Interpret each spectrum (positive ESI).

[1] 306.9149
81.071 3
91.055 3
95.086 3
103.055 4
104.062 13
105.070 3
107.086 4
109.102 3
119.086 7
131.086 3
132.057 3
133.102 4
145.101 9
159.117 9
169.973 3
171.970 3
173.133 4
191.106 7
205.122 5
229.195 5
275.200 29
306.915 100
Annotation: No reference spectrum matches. Formula: undetermined. Fragments with one fitting formula: 105.070 C8H9+, 103.055 C8H7+, 95.086 C7H11+, 91.055 C7H7+. Elutes at 641 s.

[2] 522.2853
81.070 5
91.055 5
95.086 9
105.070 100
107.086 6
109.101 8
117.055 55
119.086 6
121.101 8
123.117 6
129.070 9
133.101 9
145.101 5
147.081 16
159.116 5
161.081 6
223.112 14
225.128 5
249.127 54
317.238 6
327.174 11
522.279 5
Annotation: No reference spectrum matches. Tentative formulas, best first: C31H40NO6+ (97% of fragment height). Assuming C31H40NO6+: fragments: 327.174 C24H23O+, 249.127 C18H17O+, 225.128 C16H17O+, 223.112 C16H15O+, 161.081 C7H13O4+, 147.081 C10H11O+, 129.070 C10H9+, 123.117 C9H15+, 119.086 C9H11+, 117.055 C5H9O3+, 109.101 C8H13+, 107.086 C8H11+, 105.070 C8H9+, 95.086 C7H11+, 91.055 C7H7+, 81.070 C6H9+. Elutes at 642 s.

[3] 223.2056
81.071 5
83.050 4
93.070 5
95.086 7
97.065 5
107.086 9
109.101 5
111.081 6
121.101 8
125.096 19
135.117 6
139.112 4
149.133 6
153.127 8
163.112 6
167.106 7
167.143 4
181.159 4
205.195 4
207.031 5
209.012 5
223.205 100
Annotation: Ion C15H27O+, likely [M+H]+ of C15H26O; structure open. Estimated probability 0.86. Elutes at 645 s.
Peak formulas, by exact mass: m/z 223.205 C15H27O+ (precursor) | m/z 205.195 C15H25+ (H2O lost) | m/z 181.159 C12H21O+ (C3H6 lost) | m/z 167.143 C11H19O+ (C4H8 lost) | m/z 153.127 C10H17O+ (C5H10 lost) | m/z 149.133 C11H17+ (C4H10O lost) | m/z 139.112 C9H15O+ (C6H12 lost) | m/z 135.117 C10H15+ (C5H12O lost) | m/z 125.096 C8H13O+ (C7H14 lost) | m/z 111.081 C7H11O+ | m/z 109.101 C8H13+ | m/z 107.086 C8H11+ | m/z 97.065 C6H9O+ | m/z 95.086 C7H11+ | m/z 93.070 C7H9+ | m/z 83.050 C5H7O+ | m/z 81.071 C6H9+

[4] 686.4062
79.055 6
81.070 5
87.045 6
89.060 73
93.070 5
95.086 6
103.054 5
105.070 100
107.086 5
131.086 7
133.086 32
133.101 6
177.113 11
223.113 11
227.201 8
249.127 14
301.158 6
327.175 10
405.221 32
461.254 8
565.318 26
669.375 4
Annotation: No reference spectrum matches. Formula: undetermined. Fragments with one fitting formula: 131.086 C10H11+, 105.070 C8H9+, 95.086 C7H11+, 89.060 C4H9O2+, 87.045 C4H7O2+, 81.070 C6H9+, 79.055 C6H7+. Commonly read as 89.060 (polyethylene glycol unit), though other structures fit. Elutes at 648 s.

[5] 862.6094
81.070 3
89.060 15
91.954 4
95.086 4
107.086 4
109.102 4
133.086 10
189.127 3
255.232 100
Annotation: Likely CCCCCCCCCCCCCC(=O)OCCOCCOCCOCCOCCOCCOCCOCCOCCOCCOCCOCCOCCOCCO or a close isomer (C42H84O16, [M+NH4]+). Likely class: Fatty Acyls. Estimated probability 0.74. Elutes at 650 s.
Ranked candidates for C42H84O16 [M+NH4]+: 0.74 CCCCCCCCCCCCCC(=O)OCCOCCOCCOCCOCCOCCOCCOCCOCCOCCOCCOCCOCCOCCO | 0.26 not listed
Peak formulas, by exact mass: m/z 255.232 C16H31O2+ | m/z 89.060 C4H9O2+

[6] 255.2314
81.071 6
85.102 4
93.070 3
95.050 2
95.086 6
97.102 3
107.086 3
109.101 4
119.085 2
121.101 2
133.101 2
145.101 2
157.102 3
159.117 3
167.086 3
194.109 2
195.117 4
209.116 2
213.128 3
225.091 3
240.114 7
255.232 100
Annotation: Ion formula probably C16H31O2+. Elutes at 658 s.

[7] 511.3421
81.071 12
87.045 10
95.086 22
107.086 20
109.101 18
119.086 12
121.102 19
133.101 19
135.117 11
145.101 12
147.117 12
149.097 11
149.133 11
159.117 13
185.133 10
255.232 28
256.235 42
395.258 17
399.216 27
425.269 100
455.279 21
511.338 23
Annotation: Ion formula probably C32H47O5+. Estimated probability 0.57. Elutes at 663 s.
Peak formulas, by exact mass: m/z 511.338 C32H47O5+ (precursor) | m/z 455.279 C28H39O5+ (C4H8 lost) | m/z 425.269 C27H37O4+ (C5H10O lost) | m/z 399.216 C24H31O5+ | m/z 395.258 C26H35O3+ | m/z 255.232 C16H31O2+ | m/z 185.133 C14H17+ | m/z 149.133 C11H17+ | m/z 149.097 C10H13O+ | m/z 147.117 C11H15+ | m/z 135.117 C10H15+ | m/z 119.086 C9H11+ | m/z 109.101 C8H13+ | m/z 107.086 C8H11+ | m/z 95.086 C7H11+ | m/z 87.045 C4H7O2+ | m/z 81.071 C6H9+

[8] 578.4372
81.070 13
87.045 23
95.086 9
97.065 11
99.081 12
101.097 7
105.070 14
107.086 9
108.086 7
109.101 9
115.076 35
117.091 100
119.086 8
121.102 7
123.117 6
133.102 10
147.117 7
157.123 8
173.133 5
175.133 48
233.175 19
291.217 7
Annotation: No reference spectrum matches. Formula: undetermined. Fragments with one fitting formula: 173.133 C13H17+, 157.123 C9H17O2+, 147.117 C11H15+, 123.117 C9H15+, 119.086 C9H11+, 117.091 C6H13O2+, 115.076 C6H11O2+, 109.101 C8H13+, 107.086 C8H11+, 105.070 C8H9+, 101.097 C6H13O+, 99.081 C6H11O+, 97.065 C6H9O+, 95.086 C7H11+, 87.045 C4H7O2+, 81.070 C6H9+. Elutes at 665 s.

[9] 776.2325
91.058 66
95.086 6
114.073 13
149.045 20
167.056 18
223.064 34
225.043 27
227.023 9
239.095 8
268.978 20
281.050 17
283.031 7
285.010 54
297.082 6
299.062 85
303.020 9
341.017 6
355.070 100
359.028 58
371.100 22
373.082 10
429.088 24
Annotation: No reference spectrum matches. Formula: undetermined. Fragments with one fitting formula: 149.045 C5H9O5+, 95.086 C7H11+. Elutes at 690 s.

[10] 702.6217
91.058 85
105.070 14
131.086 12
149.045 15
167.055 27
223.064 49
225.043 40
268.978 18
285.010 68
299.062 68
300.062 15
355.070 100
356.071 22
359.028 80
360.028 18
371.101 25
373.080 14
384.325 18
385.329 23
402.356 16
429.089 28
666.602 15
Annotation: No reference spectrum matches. Formula: undetermined. Losses from the precursor: 2 H2O to 666.602. Fragments with one fitting formula: 149.045 C5H9O5+, 131.086 C10H11+, 105.070 C8H9+. Elutes at 718 s.

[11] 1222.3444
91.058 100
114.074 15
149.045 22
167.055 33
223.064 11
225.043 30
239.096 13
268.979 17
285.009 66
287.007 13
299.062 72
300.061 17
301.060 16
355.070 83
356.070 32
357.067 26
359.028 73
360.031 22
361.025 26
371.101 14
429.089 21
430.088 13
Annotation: Reads as siloxane background ion. Estimated probability 0.95. Elutes at 733 s.

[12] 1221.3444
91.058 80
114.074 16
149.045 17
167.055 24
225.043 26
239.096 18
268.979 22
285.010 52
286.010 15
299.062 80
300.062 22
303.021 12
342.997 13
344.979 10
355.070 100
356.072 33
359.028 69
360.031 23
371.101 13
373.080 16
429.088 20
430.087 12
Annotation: Reads as siloxane background ion. Estimated probability 0.95. Elutes at 736 s.

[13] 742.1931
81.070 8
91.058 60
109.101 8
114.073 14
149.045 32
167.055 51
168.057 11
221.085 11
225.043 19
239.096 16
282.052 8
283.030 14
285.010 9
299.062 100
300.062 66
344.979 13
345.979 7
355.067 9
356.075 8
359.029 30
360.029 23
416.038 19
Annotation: Reads as siloxane background ion. Estimated probability 0.95. Elutes at 747 s.

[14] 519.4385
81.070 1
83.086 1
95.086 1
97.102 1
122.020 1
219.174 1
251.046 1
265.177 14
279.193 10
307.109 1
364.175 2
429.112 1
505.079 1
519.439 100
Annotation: Ion C31H60NaO4+, likely [M+Na]+ of C31H60O4; structure open. This ion alone may not settle the call. Estimated probability 0.72. Elutes at 759 s.
Peak formulas, by exact mass: m/z 519.439 C31H60NaO4+ (precursor) | m/z 279.193 C15H28NaO3+ | m/z 265.177 C14H26NaO3+ | m/z 219.174 C15H23O+ | m/z 97.102 C7H13+ | m/z 95.086 C7H11+ | m/z 83.086 C6H11+ | m/z 81.070 C6H9+

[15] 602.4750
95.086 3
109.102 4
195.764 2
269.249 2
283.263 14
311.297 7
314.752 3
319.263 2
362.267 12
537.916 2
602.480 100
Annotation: Ion C35H65NNaO5+, likely [M+Na]+ of C35H65NO5; structure open. Likely class: Carboxylic acids and derivatives. This ion alone may not settle the call. Estimated probability 0.81. Elutes at 782 s.
Peak formulas, by exact mass: m/z 602.480 C35H65NNaO5+ (precursor) | m/z 362.267 C20H37NNaO3+ | m/z 319.263 C21H35O2+ | m/z 283.263 C18H35O2+ | m/z 269.249 C17H33O2+ | m/z 109.102 C8H13+ | m/z 95.086 C7H11+

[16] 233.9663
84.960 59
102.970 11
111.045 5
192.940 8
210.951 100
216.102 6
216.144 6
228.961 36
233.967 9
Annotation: Reads as inorganic or metal-containing ion. Estimated probability 0.80. Elutes at 794 s.

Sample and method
Source given for the study: environmental samples
Mass spectrometer: Q Exactive
Study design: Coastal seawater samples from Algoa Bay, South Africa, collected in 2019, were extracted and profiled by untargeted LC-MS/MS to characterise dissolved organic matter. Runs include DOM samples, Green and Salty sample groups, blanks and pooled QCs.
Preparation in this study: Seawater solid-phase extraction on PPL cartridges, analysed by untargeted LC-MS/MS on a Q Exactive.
Material: coastal sea water DOM
Extract: PPL solid-phase extraction
Project: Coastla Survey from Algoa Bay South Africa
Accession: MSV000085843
